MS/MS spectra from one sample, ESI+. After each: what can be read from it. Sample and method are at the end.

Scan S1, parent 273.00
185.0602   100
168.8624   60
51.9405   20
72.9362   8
Likely inorganic or metal-containing ion. RT = 28 s

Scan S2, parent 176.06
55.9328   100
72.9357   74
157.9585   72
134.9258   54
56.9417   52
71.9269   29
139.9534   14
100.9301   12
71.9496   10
Likely inorganic or metal-containing ion. RT = 29 s

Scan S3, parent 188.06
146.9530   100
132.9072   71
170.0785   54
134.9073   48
Likely inorganic or metal-containing ion. This scan alone may not settle the call. RT = 29 s

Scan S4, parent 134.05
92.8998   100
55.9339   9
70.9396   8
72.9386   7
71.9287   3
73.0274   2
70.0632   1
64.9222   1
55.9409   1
Likely inorganic or metal-containing ion. RT = 29 s

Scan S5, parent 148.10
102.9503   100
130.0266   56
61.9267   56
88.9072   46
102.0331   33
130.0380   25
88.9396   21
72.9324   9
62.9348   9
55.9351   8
Likely inorganic or metal-containing ion. This scan alone may not settle the call. RT = 29 s

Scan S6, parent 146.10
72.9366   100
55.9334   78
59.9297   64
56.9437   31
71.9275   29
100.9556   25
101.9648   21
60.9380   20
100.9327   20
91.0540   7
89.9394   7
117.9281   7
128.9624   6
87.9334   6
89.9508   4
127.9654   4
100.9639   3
Likely inorganic or metal-containing ion. RT = 30 s

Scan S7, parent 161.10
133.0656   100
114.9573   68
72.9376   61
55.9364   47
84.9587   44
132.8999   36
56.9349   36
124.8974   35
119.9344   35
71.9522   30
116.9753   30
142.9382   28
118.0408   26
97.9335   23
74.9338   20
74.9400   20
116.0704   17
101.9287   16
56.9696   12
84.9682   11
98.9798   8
Likely inorganic or metal-containing ion. This scan alone may not settle the call. RT = 30 s

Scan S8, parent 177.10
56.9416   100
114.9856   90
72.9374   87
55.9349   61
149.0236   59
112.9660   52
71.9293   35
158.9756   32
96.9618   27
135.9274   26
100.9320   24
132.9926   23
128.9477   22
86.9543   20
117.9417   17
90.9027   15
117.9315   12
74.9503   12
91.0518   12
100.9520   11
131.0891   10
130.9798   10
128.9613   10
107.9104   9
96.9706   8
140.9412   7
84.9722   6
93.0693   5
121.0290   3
Likely inorganic or metal-containing ion. RT = 30 s

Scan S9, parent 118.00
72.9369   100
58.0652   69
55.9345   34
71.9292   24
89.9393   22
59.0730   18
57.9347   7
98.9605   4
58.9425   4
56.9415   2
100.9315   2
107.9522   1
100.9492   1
Likely inorganic or metal-containing ion. RT = 30 s

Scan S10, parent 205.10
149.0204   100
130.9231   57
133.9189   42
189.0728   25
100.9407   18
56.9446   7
Likely inorganic or metal-containing ion. This scan alone may not settle the call. RT = 30 s

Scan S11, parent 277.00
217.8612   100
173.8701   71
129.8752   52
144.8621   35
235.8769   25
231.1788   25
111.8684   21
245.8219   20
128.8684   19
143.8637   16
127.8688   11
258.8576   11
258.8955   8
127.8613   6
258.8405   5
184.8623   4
Likely inorganic or metal-containing ion. RT = 30 s

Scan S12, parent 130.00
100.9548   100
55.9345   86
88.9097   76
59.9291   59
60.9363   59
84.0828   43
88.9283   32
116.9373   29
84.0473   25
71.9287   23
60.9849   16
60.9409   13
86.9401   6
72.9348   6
Likely inorganic or metal-containing ion. RT = 30 s

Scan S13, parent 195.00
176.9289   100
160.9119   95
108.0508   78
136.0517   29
Likely inorganic or metal-containing ion. This scan alone may not settle the call. RT = 31 s

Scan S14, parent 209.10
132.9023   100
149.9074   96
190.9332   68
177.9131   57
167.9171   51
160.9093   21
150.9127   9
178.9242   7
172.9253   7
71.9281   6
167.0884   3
Likely inorganic or metal-containing ion. RT = 31 s

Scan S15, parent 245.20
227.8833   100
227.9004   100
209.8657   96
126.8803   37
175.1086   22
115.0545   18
Likely inorganic or metal-containing ion. This scan alone may not settle the call. RT = 31 s

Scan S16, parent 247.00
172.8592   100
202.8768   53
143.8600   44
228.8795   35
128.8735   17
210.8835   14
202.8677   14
Likely inorganic or metal-containing ion. RT = 31 s

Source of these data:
Organism: Mus musculus
Mass spectrometer: ABI Sciex 5600 TripleTOF
This injection: material: serum; genotype: Ahr heterozygous (Ahr+/-); treatment: none (chow diet); chromatography: Reversed phase; ACQUITY UPLC BEH C18 (100 x 2.1mm,1.7um)
Project: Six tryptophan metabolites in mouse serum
